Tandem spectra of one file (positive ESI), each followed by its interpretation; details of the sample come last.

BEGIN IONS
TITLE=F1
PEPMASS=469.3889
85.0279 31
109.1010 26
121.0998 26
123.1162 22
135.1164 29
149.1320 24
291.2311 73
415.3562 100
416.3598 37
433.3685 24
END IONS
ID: Ion formula probably C28H53O5+. A better scan would help confirm this. Estimated probability 0.82. RT 9.0 min.
Structure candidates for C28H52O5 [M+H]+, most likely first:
- CC(CCCC(C)(O)CCCC(C)C(=O)O)CCCC1(C)CCC2CC(O)C(C)C(C)C2O1, p=0.10
- something else, p=0.90
Annotated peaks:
- m/z 85.0279 C4H5O2+
- m/z 109.1010 C8H13+
- m/z 121.0998 C9H13+
- m/z 123.1162 C9H15+
- m/z 135.1164 C10H15+
- m/z 149.1320 C11H17+
- m/z 415.3562 C28H47O2+ loss of 3 H2O
- m/z 433.3685 C28H49O3+ loss of 2 H2O

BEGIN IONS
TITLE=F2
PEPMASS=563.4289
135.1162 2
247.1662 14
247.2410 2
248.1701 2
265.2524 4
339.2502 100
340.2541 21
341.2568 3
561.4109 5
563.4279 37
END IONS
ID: Ion formula probably C32H60NaO6+. Estimated probability 0.59. RT 9.1 min.
Annotated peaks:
- m/z 265.2524 C18H33O+
- m/z 563.4279 precursor

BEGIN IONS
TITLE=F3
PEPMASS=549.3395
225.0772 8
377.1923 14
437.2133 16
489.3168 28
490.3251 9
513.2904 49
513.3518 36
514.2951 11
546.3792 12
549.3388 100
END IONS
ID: Neutral losses: C2H4O2 to 489.3168. Formula: undetermined. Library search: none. RT 9.0 min.

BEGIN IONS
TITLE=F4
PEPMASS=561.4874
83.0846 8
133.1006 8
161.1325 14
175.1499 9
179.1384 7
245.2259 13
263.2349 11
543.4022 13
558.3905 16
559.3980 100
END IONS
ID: Ion formula probably C36H65O4+. RT 8.6 min.

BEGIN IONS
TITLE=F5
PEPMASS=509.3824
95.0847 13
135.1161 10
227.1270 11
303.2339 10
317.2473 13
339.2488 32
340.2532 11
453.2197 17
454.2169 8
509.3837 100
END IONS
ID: Ion formula probably C30H53O6+. Estimated probability 0.56. RT 8.4 min.
Structure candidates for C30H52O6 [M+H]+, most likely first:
- CC(C)=CCCC(C)(O)C1CCC(C)(C2CCC(C3(C)CCC(C4(C)CCC(C(C)(C)O)O4)O3)O2)O1, p=0.10
- something else, p=0.90
Annotated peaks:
- m/z 95.0847 C7H11+
- m/z 135.1161 C10H15+
- m/z 227.1270 C12H19O4+
- m/z 317.2473 C21H33O2+
- m/z 339.2488 C20H35O4+
- m/z 509.3837 precursor

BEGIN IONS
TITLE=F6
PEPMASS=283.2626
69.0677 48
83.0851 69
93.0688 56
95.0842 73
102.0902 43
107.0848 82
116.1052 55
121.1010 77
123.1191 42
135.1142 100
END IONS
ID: Ion formula C18H35O2+; adduct and structure open. A better scan would help confirm this. Some main peaks are unassigned, so the spectrum may be mixed. RT 9.0 min.

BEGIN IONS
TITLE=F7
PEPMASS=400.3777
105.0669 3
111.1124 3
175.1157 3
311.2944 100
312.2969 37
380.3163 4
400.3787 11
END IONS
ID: Ion formula C24H50NO3+; adduct and structure open. A better scan would help confirm this. Estimated probability 0.97. RT 8.3 min.
Structure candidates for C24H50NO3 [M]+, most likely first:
- 2-hydroxyethyl-dimethyl-(2-octadecanoyloxyethyl)azanium, CCCCCCCCCCCCCCCCCC(=O)OCC[N+](C)(C)CCO, p=0.42
- something else, p=0.58
Annotated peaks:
- m/z 311.2944 C20H39O2+ loss of C4H11NO
- m/z 400.3787 precursor

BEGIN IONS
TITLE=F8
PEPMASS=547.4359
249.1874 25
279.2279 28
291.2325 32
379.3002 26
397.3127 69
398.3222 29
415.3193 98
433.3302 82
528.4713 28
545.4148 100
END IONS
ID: Ion formula probably C34H59O5+. A better scan would help confirm this. RT 9.5 min.

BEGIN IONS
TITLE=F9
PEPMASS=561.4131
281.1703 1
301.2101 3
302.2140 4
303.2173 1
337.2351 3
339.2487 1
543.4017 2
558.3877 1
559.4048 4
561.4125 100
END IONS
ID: Ion formula probably C34H57O6+. A better scan would help confirm this. RT 9.0 min.

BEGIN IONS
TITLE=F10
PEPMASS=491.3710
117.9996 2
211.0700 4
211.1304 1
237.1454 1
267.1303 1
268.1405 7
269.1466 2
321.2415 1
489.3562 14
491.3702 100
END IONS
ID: Ion formula probably C30H51O5+. A better scan would help confirm this. RT 8.9 min.

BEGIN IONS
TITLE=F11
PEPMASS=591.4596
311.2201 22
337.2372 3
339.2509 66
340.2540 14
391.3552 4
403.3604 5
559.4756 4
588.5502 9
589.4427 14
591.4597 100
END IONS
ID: Ion formula probably C36H63O6+. A better scan would help confirm this. Estimated probability 0.76. RT 9.5 min.
Annotated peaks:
- m/z 311.2201 C18H31O4+
- m/z 337.2372 C20H33O4+
- m/z 339.2509 C20H35O4+
- m/z 391.3552 C26H47O2+
- m/z 591.4597 precursor

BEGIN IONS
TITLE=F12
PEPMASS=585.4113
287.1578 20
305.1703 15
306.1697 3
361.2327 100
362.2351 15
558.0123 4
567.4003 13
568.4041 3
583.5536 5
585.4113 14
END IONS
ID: Neutral losses: H2O to 567.4003. Formula: undetermined. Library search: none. RT 9.2 min.

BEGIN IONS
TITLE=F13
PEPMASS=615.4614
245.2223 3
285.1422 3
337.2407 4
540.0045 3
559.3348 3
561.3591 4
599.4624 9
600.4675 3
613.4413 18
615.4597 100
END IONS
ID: Ion formula probably C36H64NaO6+. A better scan would help confirm this. RT 9.2 min.

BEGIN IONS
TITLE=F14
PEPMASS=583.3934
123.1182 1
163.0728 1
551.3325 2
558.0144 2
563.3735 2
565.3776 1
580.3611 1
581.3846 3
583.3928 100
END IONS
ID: Ion formula probably C34H56NaO6+. A better scan would help confirm this. RT 8.7 min.

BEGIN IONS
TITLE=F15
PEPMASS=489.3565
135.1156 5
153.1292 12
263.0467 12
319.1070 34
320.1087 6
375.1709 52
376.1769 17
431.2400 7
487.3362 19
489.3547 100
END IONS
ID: Formula: undetermined. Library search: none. RT 8.4 min.

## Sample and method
Organism or sample type: Homo sapiens
Instrument: maXis
Preparation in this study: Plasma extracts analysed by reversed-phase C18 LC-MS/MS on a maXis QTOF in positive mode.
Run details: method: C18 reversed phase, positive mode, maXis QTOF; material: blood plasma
Study: ONR - Human-Plasma - QTOF
Accession: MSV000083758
